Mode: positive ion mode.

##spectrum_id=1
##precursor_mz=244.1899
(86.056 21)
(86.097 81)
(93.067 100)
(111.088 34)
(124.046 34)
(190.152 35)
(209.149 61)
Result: Best ion formula, uncertain: C13H26NO3+. Some main peaks are unassigned, so the spectrum may be mixed. Elutes at 1221 s.

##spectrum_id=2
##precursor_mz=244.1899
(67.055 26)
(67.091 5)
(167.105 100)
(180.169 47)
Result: Best ion formula, uncertain: C13H26NO3+. Some main peaks are unassigned, so the spectrum may be mixed. Elutes at 1104 s.

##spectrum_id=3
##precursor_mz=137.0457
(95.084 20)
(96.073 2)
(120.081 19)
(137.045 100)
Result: Best ion formula, uncertain: C5H5N4O+. Elutes at 853 s.

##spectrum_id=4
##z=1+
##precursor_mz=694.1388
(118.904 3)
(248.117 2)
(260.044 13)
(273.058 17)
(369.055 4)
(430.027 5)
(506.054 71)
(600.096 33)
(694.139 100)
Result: Best ion formula, uncertain: C36H31N3O6P3+. Elutes at 904 s.

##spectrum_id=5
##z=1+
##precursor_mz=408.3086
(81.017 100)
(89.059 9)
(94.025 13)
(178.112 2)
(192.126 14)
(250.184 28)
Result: Fragments with one fitting formula: 89.059 C4H9O2+. Formula candidates: C24H42NO4+ 0.12. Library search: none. Elutes at 1092 s.

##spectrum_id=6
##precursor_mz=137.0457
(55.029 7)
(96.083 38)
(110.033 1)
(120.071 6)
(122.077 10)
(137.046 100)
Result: Best ion formula, uncertain: C5H5N4O+. Elutes at 1636 s.

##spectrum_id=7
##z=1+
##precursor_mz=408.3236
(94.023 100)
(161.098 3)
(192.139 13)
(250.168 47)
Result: Best ion formula, uncertain: C21H47NO4P+. Some main peaks are unassigned, so the spectrum may be mixed. Elutes at 1266 s.

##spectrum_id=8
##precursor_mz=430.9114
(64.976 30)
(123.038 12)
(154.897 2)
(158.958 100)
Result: Reads as inorganic or metal-containing ion. Elutes at 1701 s.

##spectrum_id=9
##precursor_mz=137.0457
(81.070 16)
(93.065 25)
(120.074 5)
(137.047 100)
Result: Best ion formula, uncertain: C5H5N4O+. Elutes at 1034 s.

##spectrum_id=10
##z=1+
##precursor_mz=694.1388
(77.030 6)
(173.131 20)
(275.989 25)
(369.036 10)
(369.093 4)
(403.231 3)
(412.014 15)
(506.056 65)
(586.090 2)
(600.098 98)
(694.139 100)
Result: Formula candidates: C33H28NO16+ 0.66. Under C33H28NO16+: peaks explained: 600.098 C27H22NO15+, 506.056 C21H16NO14+, 412.014 C15H10NO13+, 173.131 C13H17+. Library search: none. Elutes at 1119 s.

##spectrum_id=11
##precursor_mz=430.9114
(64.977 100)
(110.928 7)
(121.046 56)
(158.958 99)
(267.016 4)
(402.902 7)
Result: Reads as inorganic or metal-containing ion. Elutes at 1454 s.

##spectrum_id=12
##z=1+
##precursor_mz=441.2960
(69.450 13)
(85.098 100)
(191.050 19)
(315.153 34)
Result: Best ion formula, uncertain: C26H42NaO4+. Some main peaks are unassigned, so the spectrum may be mixed. Elutes at 1733 s.

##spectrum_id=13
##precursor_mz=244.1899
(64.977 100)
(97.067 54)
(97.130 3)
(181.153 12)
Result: Best ion formula, uncertain: C13H26NO3+. Some main peaks are unassigned, so the spectrum may be mixed. Elutes at 1049 s.

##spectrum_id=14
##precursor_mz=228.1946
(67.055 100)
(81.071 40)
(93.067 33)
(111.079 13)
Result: Composition C13H26NO2+; not identified further. Elutes at 1168 s.

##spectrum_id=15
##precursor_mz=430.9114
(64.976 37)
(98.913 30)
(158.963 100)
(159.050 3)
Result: Reads as inorganic or metal-containing ion. Elutes at 1316 s.

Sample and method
Instrument: 6530A Q-TOF LC/MS
Preparation in this study: Standards analysed by LC-MS/MS on an Agilent 6530A Q-TOF with collision energies of 10, 20 and 30 eV.
Run details: run type: standard
Data set: Schizokinen and its analogues - MS2 - molecular networking
Repository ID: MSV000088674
